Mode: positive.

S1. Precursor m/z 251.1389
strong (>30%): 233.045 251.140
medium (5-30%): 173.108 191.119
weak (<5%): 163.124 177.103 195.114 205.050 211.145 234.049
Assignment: Mass differences fit C2H4O2 to 191.119. Best ion formula, uncertain: C13H19N2O3+. Elutes at 9.0 min.

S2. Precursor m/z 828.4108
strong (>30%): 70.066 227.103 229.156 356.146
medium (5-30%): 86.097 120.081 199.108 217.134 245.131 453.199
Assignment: Small ions: 120.081 C8H10N+, 86.097 C5H12N+, 70.066 C4H8N+. Possible markers: 120.081 (phenylalanine immonium), 70.066 (proline immonium). No confident formula. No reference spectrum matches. Elutes at 9.0 min.

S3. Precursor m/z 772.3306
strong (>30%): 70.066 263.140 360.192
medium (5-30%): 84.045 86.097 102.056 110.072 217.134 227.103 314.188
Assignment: Small ions: 86.097 C5H12N+, 84.045 C4H6NO+, 70.066 C4H8N+. Possible markers: 70.066 (proline immonium). No confident formula. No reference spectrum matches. Elutes at 9.0 min.

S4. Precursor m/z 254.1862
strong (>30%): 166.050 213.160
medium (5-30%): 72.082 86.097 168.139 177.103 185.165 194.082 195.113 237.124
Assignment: Mass differences fit C3H9N to 195.113. Fragment formulas: 213.160 C11H21N2O2+, 177.103 C10H13N2O+. Best ion formula, uncertain: C13H24N3O2+. Elutes at 9.0 min.

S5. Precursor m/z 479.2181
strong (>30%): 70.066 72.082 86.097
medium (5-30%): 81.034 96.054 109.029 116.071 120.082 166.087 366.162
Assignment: Small ions: 86.097 C5H12N+, 72.082 C4H10N+, 70.066 C4H8N+. Possible markers: 86.097 (leucine or isoleucine immonium), 70.066 (proline immonium). No confident formula. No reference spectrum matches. Elutes at 9.1 min.

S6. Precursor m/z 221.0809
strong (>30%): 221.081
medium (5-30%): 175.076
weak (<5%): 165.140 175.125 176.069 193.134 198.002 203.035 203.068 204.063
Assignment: Mass differences fit CH2O2 to 175.076. The ion is C12H13O4+. Elutes at 9.1 min.

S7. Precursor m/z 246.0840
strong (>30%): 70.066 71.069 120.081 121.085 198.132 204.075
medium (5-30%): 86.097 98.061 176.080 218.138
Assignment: Mass differences fit C2H2O to 204.075. Small ions: 120.081 C8H10N+, 98.061 C5H8NO+, 70.066 C4H8N+. Possible markers: 120.081 (phenylalanine immonium), 70.066 (proline immonium). No confident formula. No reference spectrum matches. Elutes at 9.1 min.

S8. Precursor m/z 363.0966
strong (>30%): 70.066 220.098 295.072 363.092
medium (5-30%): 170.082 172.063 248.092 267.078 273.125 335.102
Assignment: Mass differences fit CO to 335.102. Small ions: 170.082 C8H12NO3+, 70.066 C4H8N+. Possible markers: 70.066 (proline immonium). No confident formula. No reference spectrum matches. Elutes at 9.1 min.

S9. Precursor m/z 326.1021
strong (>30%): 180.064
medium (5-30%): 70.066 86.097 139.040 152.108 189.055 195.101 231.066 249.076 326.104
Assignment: Best ion formula, uncertain: C18H16NO5+. This ion alone may not settle the call. Elutes at 9.1 min.

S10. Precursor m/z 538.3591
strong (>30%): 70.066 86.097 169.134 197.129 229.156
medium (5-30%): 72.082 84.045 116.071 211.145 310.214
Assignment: Tentatively CCC(C)C(NC(=O)C1CCCN1C(=O)C(CC(C)C)NC(=O)C(N)C(C)C)C(=O)N1CCCC1C(=O)O or a related isomer (C27H47N5O6, [M+H]+). Likely class: Polypeptides. Elutes at 9.1 min.

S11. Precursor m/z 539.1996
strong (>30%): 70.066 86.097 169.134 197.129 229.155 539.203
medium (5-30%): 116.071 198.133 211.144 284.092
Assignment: Small ions: 169.134 C9H17N2O+, 86.097 C5H12N+, 70.066 C4H8N+. Possible markers: 86.097 (leucine or isoleucine immonium), 70.066 (proline immonium). No confident formula. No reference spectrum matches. Elutes at 9.1 min.

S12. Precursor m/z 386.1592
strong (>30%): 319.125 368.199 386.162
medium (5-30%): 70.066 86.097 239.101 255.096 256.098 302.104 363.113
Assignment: Small ions: 86.097 C5H12N+. Possible markers: 86.097 (leucine or isoleucine immonium). No confident formula. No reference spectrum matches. Elutes at 9.1 min.

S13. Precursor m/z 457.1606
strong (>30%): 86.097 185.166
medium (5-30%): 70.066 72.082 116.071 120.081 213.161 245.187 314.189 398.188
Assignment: Small ions: 86.097 C5H12N+, 72.082 C4H10N+, 70.066 C4H8N+. Possible markers: 86.097 (leucine or isoleucine immonium), 70.066 (proline immonium). No confident formula. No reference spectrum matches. Elutes at 9.1 min.

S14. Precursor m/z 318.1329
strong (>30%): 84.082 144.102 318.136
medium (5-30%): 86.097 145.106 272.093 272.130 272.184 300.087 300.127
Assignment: Mass differences fit CH2O2 to 272.130, C2H6O to 272.093. Best ion formula, uncertain: C17H20NO5+. This scan alone may not settle the call. Elutes at 9.1 min.

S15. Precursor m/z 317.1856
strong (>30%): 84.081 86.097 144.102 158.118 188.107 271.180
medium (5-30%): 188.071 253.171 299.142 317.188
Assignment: Mass differences fit CH2O2 + H2O to 253.171. C18H25N2O3+; most likely C18H24N2O3 as [M+H]+. No structure assigned. Elutes at 9.1 min.

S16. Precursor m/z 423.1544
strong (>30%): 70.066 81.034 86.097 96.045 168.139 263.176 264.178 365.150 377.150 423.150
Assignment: Mass differences fit CH2O2 to 377.150. Small ions: 168.139 C10H18NO+, 96.045 C5H6NO+, 86.097 C5H12N+. Possible markers: 86.097 (leucine or isoleucine immonium). No confident formula. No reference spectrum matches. Elutes at 9.1 min.

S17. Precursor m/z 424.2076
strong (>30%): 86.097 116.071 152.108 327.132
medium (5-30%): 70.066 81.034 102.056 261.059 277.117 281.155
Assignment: Peaks explained: 152.108 C9H14NO+, 116.071 C5H10NO2+, 86.097 C5H12N+. Best ion formula, uncertain: C20H30N3O7+. Elutes at 9.2 min.

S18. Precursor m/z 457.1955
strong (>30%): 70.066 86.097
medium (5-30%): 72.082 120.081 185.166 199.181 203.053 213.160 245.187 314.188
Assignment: Small ions: 120.081 C8H10N+, 86.097 C5H12N+. Possible markers: 86.097 (leucine or isoleucine immonium). No confident formula. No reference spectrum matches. Elutes at 9.2 min.

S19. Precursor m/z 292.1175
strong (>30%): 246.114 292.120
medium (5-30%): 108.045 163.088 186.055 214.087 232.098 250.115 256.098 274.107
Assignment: Mass differences fit H2O to 274.107, 2 H2O to 256.098, CH2O2 to 246.114, C2H4O2 to 232.098. Best ion formula, uncertain: C15H18NO5+. Elutes at 9.2 min.

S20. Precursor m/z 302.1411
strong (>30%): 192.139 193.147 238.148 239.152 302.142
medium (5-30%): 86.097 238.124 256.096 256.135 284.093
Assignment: Small ions: 86.097 C5H12N+. Possible markers: 86.097 (leucine or isoleucine immonium). Candidate ion formulas, none certain: C14H24NO4S+, score 0.21. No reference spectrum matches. Elutes at 9.2 min.

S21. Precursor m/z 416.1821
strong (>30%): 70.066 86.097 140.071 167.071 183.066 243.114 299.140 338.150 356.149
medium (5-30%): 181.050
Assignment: Peaks explained: 299.140 C17H19N2O3+, 243.114 C14H15N2O2+, 167.071 C9H11O3+, 140.071 C7H10NO2+, 86.097 C5H12N+, 70.066 C4H8N+. Best ion formula, uncertain: C21H26N3O6+. Elutes at 9.2 min.

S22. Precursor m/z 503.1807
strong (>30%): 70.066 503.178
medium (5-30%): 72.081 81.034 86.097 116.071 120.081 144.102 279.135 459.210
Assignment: Small ions: 116.071 C5H10NO2+, 86.097 C5H12N+, 70.066 C4H8N+. Possible markers: 86.097 (leucine or isoleucine immonium), 70.066 (proline immonium). No confident formula. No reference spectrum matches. Elutes at 9.2 min.

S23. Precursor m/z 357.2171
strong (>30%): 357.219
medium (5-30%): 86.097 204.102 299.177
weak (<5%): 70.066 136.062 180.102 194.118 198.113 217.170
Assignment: Small ions: 86.097 C5H12N+, 70.066 C4H8N+. Possible markers: 86.097 (leucine or isoleucine immonium), 70.066 (proline immonium). Candidate ion formulas, none certain: C21H29N2O3+, score 0.70. Top candidate: [M+H]+ of C21H28N2O3. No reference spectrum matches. Elutes at 9.2 min.

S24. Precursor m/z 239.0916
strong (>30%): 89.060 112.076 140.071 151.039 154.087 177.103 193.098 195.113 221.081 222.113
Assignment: Mass differences fit H2O to 221.081. Small ions: 89.060 C4H9O2+. Possible markers: 89.060 (polyethylene glycol unit). No confident formula. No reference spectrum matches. Elutes at 9.3 min.

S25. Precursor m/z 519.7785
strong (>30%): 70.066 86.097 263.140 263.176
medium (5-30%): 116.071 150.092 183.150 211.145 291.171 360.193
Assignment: Small ions: 150.092 C9H12NO+, 86.097 C5H12N+, 70.066 C4H8N+. Possible markers: 86.097 (leucine or isoleucine immonium), 70.066 (proline immonium). No confident formula. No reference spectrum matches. Elutes at 9.3 min.

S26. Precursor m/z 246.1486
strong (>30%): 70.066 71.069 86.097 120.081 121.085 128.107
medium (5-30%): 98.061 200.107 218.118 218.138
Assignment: Mass differences fit C2H4 to 218.118, C2H6O to 200.107. Small ions: 120.081 C8H10N+, 86.097 C5H12N+, 70.066 C4H8N+. Possible markers: 120.081 (phenylalanine immonium), 86.097 (leucine or isoleucine immonium), 70.066 (proline immonium). No confident formula. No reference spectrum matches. Elutes at 9.3 min.

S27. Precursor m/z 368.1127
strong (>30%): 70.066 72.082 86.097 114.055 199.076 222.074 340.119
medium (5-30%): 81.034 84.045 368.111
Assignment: Mass differences fit CO to 340.119. Small ions: 114.055 C5H8NO2+, 86.097 C5H12N+, 81.034 C5H5O+. Possible markers: 86.097 (leucine or isoleucine immonium). No confident formula. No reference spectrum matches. Elutes at 9.3 min.

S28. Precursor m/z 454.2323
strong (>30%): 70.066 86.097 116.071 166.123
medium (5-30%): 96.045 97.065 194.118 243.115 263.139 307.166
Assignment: Small ions: 166.123 C10H16NO+, 86.097 C5H12N+, 70.066 C4H8N+. Possible markers: 86.097 (leucine or isoleucine immonium), 70.066 (proline immonium). No confident formula. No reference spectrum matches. Elutes at 9.3 min.

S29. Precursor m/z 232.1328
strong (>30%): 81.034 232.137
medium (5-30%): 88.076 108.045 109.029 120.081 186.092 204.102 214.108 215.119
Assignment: Mass differences fit C2H4 to 204.102, C2H6O to 186.092. Small ions: 120.081 C8H10N+, 109.029 C6H5O2+, 81.034 C5H5O+. Possible markers: 120.081 (phenylalanine immonium). No confident formula. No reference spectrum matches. Elutes at 9.3 min.

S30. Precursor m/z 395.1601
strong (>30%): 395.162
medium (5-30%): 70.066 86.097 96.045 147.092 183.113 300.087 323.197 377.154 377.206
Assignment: Best ion formula, uncertain: C22H23N2O5+. Elutes at 9.3 min.

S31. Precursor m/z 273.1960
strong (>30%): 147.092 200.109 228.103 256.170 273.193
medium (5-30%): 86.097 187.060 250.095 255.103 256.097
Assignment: Mass differences fit NH3 to 256.170. Small ions: 147.092 C9H11N2+, 86.097 C5H12N+. Possible markers: 86.097 (leucine or isoleucine immonium). No confident formula. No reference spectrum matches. Elutes at 9.3 min.

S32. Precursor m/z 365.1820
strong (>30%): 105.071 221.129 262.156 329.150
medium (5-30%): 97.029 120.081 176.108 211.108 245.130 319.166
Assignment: Small ions: 120.081 C8H10N+, 105.071 C8H9+, 97.029 C5H5O2+. Possible markers: 120.081 (phenylalanine immonium). No confident formula. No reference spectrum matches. Elutes at 9.3 min.

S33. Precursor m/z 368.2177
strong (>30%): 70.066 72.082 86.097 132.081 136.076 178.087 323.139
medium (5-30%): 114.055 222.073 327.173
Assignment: Best ion formula, uncertain: C18H30N3O5+. Elutes at 9.3 min.

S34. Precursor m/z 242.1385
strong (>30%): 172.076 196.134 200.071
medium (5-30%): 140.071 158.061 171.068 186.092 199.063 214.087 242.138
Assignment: Mass differences fit CH2O2 to 196.134. C12H20NO4+; most likely C12H19NO4 as [M+H]+. No structure assigned. Likely class: Carboxylic acids and derivatives. Elutes at 9.3 min.

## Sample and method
Source given for the study: cereal vinegar sediment (food)
Instrument: Q Exactive HF-X
Extract: 80% methanol
Material: cereal vinegar sediment
Method: positive mode, HSS T3, Q Exactive HF-X
Data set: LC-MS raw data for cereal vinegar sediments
